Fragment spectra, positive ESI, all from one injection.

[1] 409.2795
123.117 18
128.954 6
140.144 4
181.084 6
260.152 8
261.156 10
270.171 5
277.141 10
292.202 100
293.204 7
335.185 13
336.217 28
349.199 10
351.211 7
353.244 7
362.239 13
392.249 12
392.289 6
Candidate ion formulas, none certain: C21H37N4O4+ 0.13. By mass alone: 123.117 C9H15+. RT = 362 s

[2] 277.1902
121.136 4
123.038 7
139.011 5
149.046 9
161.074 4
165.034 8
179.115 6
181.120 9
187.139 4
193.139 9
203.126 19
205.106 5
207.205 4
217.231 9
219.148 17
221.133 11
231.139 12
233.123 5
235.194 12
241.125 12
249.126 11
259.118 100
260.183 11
Best ion formula, uncertain: C16H25N2O2+. Much of the strong signal is not assigned to this ion. RT = 369 s

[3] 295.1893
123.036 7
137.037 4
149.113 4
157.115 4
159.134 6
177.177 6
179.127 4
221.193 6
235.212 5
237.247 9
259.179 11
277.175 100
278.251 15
Best ion formula, uncertain: C17H27O4+. RT = 372 s

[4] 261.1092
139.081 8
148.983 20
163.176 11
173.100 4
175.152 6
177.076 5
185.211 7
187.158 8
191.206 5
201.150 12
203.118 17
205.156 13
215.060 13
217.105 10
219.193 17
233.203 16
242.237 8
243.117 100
Best ion formula, uncertain: C13H18NaO4+. Another ion of the same compound would help confirm this. Much of the strong signal is not assigned to this ion. RT = 373 s

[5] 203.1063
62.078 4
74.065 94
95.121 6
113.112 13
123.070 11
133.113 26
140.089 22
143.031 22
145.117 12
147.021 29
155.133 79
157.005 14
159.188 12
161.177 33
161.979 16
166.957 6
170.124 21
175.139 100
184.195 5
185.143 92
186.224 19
Best ion formula, uncertain: C13H15O2+. Another ion of the same compound would help confirm this. Much of the strong signal is not assigned to this ion. RT = 381 s

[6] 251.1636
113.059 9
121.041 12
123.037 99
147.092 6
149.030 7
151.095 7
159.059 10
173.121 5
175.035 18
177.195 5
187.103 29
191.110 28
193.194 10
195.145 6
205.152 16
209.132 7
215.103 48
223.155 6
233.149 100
Best ion formula, uncertain: C15H23O3+. Much of the strong signal is not assigned to this ion. RT = 382 s

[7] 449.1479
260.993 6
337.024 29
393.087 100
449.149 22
Best ion formula, uncertain: C19H31O8P2+. A better scan would help confirm this. RT = 384 s.
Peak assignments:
449.149 = C19H31O8P2+ (precursor)
393.087 = C15H23O8P2+ (loss of C4H8)
337.024 = C11H15O8P2+ (loss of C8H16)
260.993 = C5H11O8P2+ (loss of C14H20)
Chance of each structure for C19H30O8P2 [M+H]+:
0.32 CC(C)(C)c1ccc(OP2(=O)OCC3(COP(=O)(O)OC3)CO2)c(C(C)(C)C)c1
0.68 not listed

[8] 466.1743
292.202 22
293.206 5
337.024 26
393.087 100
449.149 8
Best ion formula, uncertain: C19H34NO8P2+. Another ion of the same compound would help confirm this. RT = 386 s.
Peak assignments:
449.149 = C19H31O8P2+ (loss of NH3)
393.087 = C15H23O8P2+ (loss of C4H11N)
337.024 = C11H15O8P2+ (loss of C8H19N)

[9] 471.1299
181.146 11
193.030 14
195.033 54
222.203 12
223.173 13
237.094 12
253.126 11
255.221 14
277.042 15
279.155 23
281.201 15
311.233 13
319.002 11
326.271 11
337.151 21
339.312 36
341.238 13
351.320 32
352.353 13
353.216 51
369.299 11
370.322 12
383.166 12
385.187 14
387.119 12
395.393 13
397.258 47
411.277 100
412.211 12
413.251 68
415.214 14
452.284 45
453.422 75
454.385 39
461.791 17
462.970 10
Best ion formula, uncertain: C19H30NaO8P2+. Another ion of the same compound would help confirm this. Much of the strong signal is not assigned to this ion. RT = 389 s

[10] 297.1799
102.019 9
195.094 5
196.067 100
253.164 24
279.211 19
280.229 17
Ion formula C15H25N2O4+; adduct and structure open. A better scan would help confirm this. Much of the strong signal is not assigned to this ion. RT = 392 s

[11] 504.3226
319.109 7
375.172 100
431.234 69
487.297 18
Best ion formula, uncertain: C29H47NO4P+. RT = 393 s.
Peak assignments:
487.297 = C29H44O4P+ (loss of NH3)
431.234 = C25H36O4P+ (loss of C4H11N)
375.172 = C21H28O4P+ (loss of C8H19N)
319.109 = C17H20O4P+ (loss of C12H27N)
Chance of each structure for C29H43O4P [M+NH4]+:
0.47 CC(C)(C)c1cc2c(c(C(C)(C)C)c1)OP(=O)(O)Oc1c(cc(C(C)(C)C)cc1C(C)(C)C)C2
0.53 not listed

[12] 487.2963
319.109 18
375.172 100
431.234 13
[M+H]+ of C29H43O4P; best candidate, uncertain: CC(C)(C)c1cc2c(c(C(C)(C)C)c1)OP(=O)(O)Oc1c(cc(C(C)(C)C)cc1C(C)(C)C)C2. Likely class: Organic phosphoric acids and derivatives. RT = 395 s.
Peak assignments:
431.234 = C25H36O4P+ (loss of C4H8)
375.172 = C21H28O4P+ (loss of C8H16)
319.109 = C17H20O4P+ (loss of C12H24)
Chance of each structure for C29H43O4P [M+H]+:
0.53 CC(C)(C)c1cc2c(c(C(C)(C)C)c1)OP(=O)(O)Oc1c(cc(C(C)(C)C)cc1C(C)(C)C)C2
0.04 CC(C)(C)c1ccc2c(C(C)(C)C)c1Cc1c(C(C)(C)C)ccc(c1C(C)(C)C)OP(=O)(O)O2
0.04 COP1(=O)Oc2c(cc(C(C)(C)C)cc2C(C)(C)C)-c2cc(C(C)(C)C)cc(C(C)(C)C)c2O1
0.04 CC(C)(C)c1cc2c(c(C(C)(C)C)c1)Cc1c(cc(C(C)(C)C)cc1C(C)(C)C)OP(=O)(O)O2
0.35 not listed

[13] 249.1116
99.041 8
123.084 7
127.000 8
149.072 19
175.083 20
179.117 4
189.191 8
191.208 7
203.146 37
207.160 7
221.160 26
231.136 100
Ion formula C14H17O4+; adduct and structure open. A better scan would help confirm this. Much of the strong signal is not assigned to this ion. RT = 397 s

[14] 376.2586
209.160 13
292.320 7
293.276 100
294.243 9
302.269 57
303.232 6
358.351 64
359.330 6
Ion formula C21H34N3O3+; adduct and structure open. A better scan would help confirm this. RT = 413 s

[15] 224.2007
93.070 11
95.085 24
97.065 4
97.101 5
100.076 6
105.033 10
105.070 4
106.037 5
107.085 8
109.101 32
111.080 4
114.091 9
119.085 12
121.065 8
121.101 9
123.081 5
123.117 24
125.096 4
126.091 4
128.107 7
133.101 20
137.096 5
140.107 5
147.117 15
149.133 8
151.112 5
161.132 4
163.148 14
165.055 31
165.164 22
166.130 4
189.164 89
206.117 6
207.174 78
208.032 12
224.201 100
Tentatively the lipid FA 14:2 amide (C14H25NO, [M+H]+). RT = 415 s.
Peak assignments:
224.201 = C14H26NO+ (precursor)
207.174 = C14H23O+ (loss of NH3)
189.164 = C14H21+ (loss of H2O + NH3)
165.164 = C12H21+ (loss of C2H5NO)
163.148 = C12H19+ (loss of C2H7NO)
161.132 = C12H17+ (loss of C2H9NO)
151.112 = C10H15O+ (loss of C4H11N)
149.133 = C11H17+ (loss of C3H9NO)
147.117 = C11H15+ (loss of C3H11NO)
140.107 = C8H14NO+ (loss of C6H12)
137.096 = C9H13O+ (loss of C5H13N)
128.107 = C7H14NO+ (loss of C7H12)
126.091 = C7H12NO+ (loss of C7H14)
125.096 = C8H13O+ (loss of C6H13N)
123.117 = C9H15+ (loss of C5H11NO)
123.081 = C8H11O+ (loss of C6H15N)
121.101 = C9H13+ (loss of C5H13NO)
121.065 = C8H9O+ (loss of C6H17N)
119.085 = C9H11+ (loss of C5H15NO)
114.091 = C6H12NO+ (loss of C8H14)
111.080 = C7H11O+ (loss of C7H15N)
109.101 = C8H13+ (loss of C6H13NO)
107.085 = C8H11+ (loss of C6H15NO)
105.070 = C8H9+ (loss of C6H17NO)
100.076 = C5H10NO+ (loss of C9H16)
97.101 = C7H13+ (loss of C7H13NO)
97.065 = C6H9O+ (loss of C8H17N)
95.085 = C7H11+ (loss of C7H15NO)
93.070 = C7H9+ (loss of C7H17NO)

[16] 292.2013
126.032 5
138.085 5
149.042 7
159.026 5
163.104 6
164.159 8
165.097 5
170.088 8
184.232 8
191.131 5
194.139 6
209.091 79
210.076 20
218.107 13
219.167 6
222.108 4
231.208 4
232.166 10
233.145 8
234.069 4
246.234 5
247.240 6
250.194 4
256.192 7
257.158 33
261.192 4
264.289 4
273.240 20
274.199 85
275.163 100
Best ion formula, uncertain: C16H26N3O2+. A better scan would help confirm this. Much of the strong signal is not assigned to this ion. RT = 422 s

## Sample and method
Species: Homo sapiens
Acquired on: LTQ Orbitrap Velos
Treatment: MERS-CoV delta4b mutant infection
Method: lipidomics, positive mode
Material: Calu-3 2B4 cells
Time: 12 hours
Title: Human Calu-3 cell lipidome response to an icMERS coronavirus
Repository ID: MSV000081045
